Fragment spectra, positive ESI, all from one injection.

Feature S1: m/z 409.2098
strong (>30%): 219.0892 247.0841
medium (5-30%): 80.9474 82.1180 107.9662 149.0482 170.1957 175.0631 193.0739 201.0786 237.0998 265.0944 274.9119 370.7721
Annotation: Likely metal adduct ion. It comes off at 712 s.

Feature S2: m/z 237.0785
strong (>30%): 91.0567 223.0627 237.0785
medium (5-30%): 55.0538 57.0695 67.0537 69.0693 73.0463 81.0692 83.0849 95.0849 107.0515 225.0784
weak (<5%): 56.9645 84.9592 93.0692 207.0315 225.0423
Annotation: Likely siloxane background ion. It comes off at 713 s.

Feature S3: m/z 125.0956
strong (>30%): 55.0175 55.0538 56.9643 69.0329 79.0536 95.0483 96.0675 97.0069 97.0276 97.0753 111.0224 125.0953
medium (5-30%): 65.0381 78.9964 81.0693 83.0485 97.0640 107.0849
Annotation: Likely formula C8H12O ([M+H]+, ion C8H13O+). It comes off at 718 s.

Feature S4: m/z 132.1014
strong (>30%): 86.0957 [C5H12N+ loss of CH2O2]
medium (5-30%): 55.9340 55.9449 56.0491 [C3H6N+ loss of C3H8O2] 58.0647 [C3H8N+ loss of C3H6O2] 69.0694 [C5H9+ loss of CH5NO2] 86.0052 86.0594 [C4H8NO+ loss of C2H6O] 115.0536 117.0565 117.9449 130.0643
weak (<5%): 55.0539 87.0434 91.0534 92.0569 104.0489 105.0692
Annotation: [M+H]+ of C6H13NO2; a weak lead is Isoleucine, CCC(C)C(N)C(=O)O or something close to it. Likely class: Carboxylic acids and derivatives. It comes off at 712 s.
Structure candidates for C6H13NO2 [M+H]+, most likely first: Isoleucine, CCC(C)C(N)C(=O)O: 53% | Leucine, CC(C)CC(N)C(=O)O: 5% | something else: 42%

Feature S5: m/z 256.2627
strong (>30%): 256.2625 [precursor]
medium (5-30%): 57.0694 [C4H9+] 71.0848 [C5H11+] 88.0749 [C4H10NO+] 102.0905 [C5H12NO+]
weak (<5%): 55.0540 [C4H7+] 69.0694 [C5H9+] 71.0484 [C4H7O+] 74.0593 [C3H8NO+] 83.0849 [C6H11+] 84.9589 97.1008 [C7H13+] 116.1061 [C6H14NO+] 220.1691 225.0429 228.0217 229.0010 243.0143
Annotation: Likely Palmitamide, CCCCCCCCCCCCCCCC(N)=O or a close isomer (C16H33NO, [M+H]+). Likely class: Fatty Acyls. It comes off at 719 s.
Structure candidates for C16H33NO [M+H]+, most likely first: Palmitamide, CCCCCCCCCCCCCCCC(N)=O: 85% | something else: 15%

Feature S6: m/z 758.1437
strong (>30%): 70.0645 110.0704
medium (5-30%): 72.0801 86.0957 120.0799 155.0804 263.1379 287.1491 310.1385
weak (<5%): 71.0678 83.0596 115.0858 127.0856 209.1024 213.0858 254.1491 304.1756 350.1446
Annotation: Low-mass fragments fit 155.0804 C7H11N2O2+, 120.0799 C8H10N+, 110.0704 C5H8N3+, 86.0957 C5H12N+, 72.0801 C4H10N+, 70.0645 C4H8N+. Possible markers: 110.0704 (histidine immonium), 70.0645 (proline immonium). It comes off at 720 s.

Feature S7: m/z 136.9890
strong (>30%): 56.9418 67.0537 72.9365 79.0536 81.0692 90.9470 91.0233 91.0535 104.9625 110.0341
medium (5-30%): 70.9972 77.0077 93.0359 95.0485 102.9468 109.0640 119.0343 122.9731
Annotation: Likely iron adduct ion: FeC2H9O3+. It comes off at 720 s.

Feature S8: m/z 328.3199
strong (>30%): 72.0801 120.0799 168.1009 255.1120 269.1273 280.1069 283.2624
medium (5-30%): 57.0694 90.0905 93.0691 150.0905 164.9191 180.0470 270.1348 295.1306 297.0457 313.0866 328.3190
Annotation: Likely formula C20H41NO2 ([M+H]+, ion C20H42NO2+). It comes off at 713 s.

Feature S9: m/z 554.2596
strong (>30%): 70.0645 [C4H8N+] 263.1380 [C14H19N2O3+]
medium (5-30%): 107.9658 120.0797 [C8H10N+] 157.0961 [C7H13N2O2+] 177.1012 [C10H13N2O+] 185.0910 [C8H13N2O3+] 205.0967 [C11H13N2O2+] 292.1287 332.1601 350.1700 [C19H26O6+•]
weak (<5%): 86.0957 110.0705 139.0853 166.0847 167.0807 274.1186 310.6750
Annotation: Likely NCC(=O)NC(Cc1ccccc1)C(=O)NC(CO)C(=O)N1CCCC1C(=O)NC(Cc1ccccc1)C(=O)O or a close isomer (C28H35N5O7, [M+H]+). Likely class: Polypeptides. It comes off at 719 s.
Structure candidates for C28H35N5O7 [M+H]+, most likely first: NCC(=O)NC(Cc1ccccc1)C(=O)NC(CO)C(=O)N1CCCC1C(=O)NC(Cc1ccccc1)C(=O)O: 75% | something else: 25%

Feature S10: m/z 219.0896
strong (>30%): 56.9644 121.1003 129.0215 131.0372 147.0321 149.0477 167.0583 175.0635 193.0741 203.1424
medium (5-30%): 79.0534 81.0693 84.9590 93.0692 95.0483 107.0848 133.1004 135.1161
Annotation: Low-mass fragments fit 107.0848 C8H11+, 95.0483 C6H7O+, 93.0692 C7H9+, 81.0693 C6H9+, 79.0534 C6H7+. It comes off at 712 s.

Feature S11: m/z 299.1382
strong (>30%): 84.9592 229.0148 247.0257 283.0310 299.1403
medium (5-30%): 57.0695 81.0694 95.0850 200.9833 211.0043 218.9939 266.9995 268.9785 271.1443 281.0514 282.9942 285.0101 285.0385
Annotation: Low-mass fragments fit 95.0850 C7H11+, 81.0694 C6H9+, 57.0695 C4H9+. It comes off at 714 s.

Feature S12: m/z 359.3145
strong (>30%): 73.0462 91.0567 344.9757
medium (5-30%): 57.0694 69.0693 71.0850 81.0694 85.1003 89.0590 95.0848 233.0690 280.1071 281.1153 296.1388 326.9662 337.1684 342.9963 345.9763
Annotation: The ion is C21H43O4+. Some main peaks are unassigned, so the spectrum may be mixed. It comes off at 721 s.

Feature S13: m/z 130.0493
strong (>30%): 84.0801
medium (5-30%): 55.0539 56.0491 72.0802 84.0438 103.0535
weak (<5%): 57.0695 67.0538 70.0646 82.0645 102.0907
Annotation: Likely formula C5H7NO3 ([M+H]+, ion C5H8NO3+). It comes off at 717 s.

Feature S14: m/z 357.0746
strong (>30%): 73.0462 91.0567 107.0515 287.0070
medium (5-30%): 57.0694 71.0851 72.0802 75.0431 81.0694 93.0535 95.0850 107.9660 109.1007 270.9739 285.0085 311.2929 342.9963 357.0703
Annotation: Low-mass fragments fit 109.1007 C8H13+, 95.0850 C7H11+, 93.0535 C3H9O3+, 81.0694 C6H9+, 75.0431 C3H7O2+, 72.0802 C4H10N+, 71.0851 C5H11+, 57.0694 C4H9+. It comes off at 717 s.

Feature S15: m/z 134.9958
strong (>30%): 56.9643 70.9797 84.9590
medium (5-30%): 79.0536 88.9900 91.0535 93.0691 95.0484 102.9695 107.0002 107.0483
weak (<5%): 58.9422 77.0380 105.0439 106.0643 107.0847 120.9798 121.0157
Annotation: Likely calcium adduct ion: CaC2H7O4+. It comes off at 721 s.

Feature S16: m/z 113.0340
strong (>30%): 70.0282 [C3H4NO+ loss of HNCO] 96.0073 [C4H2NO2+ loss of NH3] 113.0337 [precursor]
medium (5-30%): 56.9643 67.0537 68.0125 [C3H2NO+ loss of CH3NO] 69.0442 [C3H5N2+ loss of CO2] 95.0232 [C4H3N2O+ loss of H2O]
weak (<5%): 53.0382 55.0176 62.9285 65.0383 68.0489 70.0645 71.0485 80.9445 95.0486 96.0436
Annotation: [M+H]+ of C4H4N2O2; best candidate, uncertain: Uracil, O=c1cc[nH]c(=O)[nH]1. Likely class: Diazines. It comes off at 719 s.
Structure candidates for C4H4N2O2 [M+H]+, most likely first: Uracil, O=c1cc[nH]c(=O)[nH]1: 61% | something else: 39%

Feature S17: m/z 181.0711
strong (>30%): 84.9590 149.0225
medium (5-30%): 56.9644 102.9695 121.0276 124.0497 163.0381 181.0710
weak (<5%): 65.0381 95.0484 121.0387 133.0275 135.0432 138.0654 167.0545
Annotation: Best ion formula, uncertain: C7H9N4O2+. This scan alone may not settle the call. Some main peaks are unassigned, so the spectrum may be mixed. It comes off at 720 s.

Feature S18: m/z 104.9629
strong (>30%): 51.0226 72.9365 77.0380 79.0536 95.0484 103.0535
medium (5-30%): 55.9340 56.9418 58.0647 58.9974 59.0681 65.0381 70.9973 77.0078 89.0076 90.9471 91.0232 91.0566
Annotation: Likely iron adduct ion: FeCH5O2+. This scan alone may not settle the call. It comes off at 714 s.

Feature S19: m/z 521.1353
strong (>30%): 73.0461 91.0566 [C4H11S+] 107.9661 167.0547 [C5H11O6+] 264.2675 280.2625 299.0610 300.0614 [C17H11NNaO3+] 301.0588 502.4981
medium (5-30%): 69.0694 [C5H9+] 81.0692 [C6H9+] 83.0848 [C6H11+] 97.1003 [C7H13+] 265.2709 282.2783 346.9734 503.4965
Annotation: Best ion formula, uncertain: C25H26N2NaO7S+. This ion alone may not settle the call. It comes off at 714 s.

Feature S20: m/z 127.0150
strong (>30%): 98.9835 [H4O4P+ loss of C2H4]
medium (5-30%): 53.0382 55.0175 62.9286 71.0486 113.0181
weak (<5%): 57.0331 81.0329 99.0433 109.0277 127.0151 [precursor]
Annotation: Likely Ethyl dihydrogen phosphate, CCOP(=O)(O)O (C2H7O4P, [M+H]+). Likely class: Organic phosphoric acids and derivatives. It comes off at 716 s.
Structure candidates for C2H7O4P [M+H]+, most likely first: Ethyl dihydrogen phosphate, CCOP(=O)(O)O: 71% | CCOO[PH](=O)O (in silico): 3% | something else: 26%

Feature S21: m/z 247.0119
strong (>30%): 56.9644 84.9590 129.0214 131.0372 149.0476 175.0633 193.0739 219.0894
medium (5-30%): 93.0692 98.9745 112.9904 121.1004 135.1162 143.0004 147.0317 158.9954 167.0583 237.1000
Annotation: Likely calcium adduct ion: CaC7H11O7+. It comes off at 714 s.

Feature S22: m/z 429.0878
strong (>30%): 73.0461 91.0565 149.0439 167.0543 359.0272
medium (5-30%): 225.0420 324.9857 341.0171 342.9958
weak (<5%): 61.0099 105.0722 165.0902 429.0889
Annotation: Likely siloxane background ion. It comes off at 714 s.

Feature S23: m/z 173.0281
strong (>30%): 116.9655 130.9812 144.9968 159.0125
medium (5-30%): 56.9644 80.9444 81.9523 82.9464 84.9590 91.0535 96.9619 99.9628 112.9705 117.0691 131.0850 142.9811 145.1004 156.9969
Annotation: Likely inorganic or metal-containing ion. This scan alone may not settle the call. It comes off at 712 s.

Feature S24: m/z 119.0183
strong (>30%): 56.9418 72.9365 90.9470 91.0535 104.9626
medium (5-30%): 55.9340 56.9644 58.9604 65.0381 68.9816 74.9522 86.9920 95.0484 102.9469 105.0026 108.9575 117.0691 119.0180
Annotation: Likely inorganic or metal-containing ion. It comes off at 720 s.

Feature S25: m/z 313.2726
strong (>30%): 57.0330 [C3H5O+] 57.0694 [C4H9+] 71.0848 [C5H11+] 85.1004 [C6H13+] 299.0605 313.2726 [precursor]
medium (5-30%): 55.0537 [C4H7+] 67.0536 [C5H7+] 69.0692 [C5H9+] 81.0691 [C6H9+] 83.0848 [C6H11+] 84.9589 95.0846 [C7H11+] 97.1004 [C7H13+] 109.1003 [C8H13+] 266.9983 283.0294 300.0614
Annotation: Tentatively the lipid MG 16:0 (C19H38O4, [M+H-H2O]+). It comes off at 719 s.

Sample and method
Organism or sample type: Homo sapiens
Instrument: Orbitrap Fusion Lumos
Preparation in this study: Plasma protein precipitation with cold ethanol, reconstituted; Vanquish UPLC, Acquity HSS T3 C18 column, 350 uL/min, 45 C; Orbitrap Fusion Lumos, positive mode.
Group: suite 1 material C
Method: C18 HSS T3, positive mode
Material: plasma (NIST RM 8231 suite)
Extract: cold ethanol protein precipitation
Title: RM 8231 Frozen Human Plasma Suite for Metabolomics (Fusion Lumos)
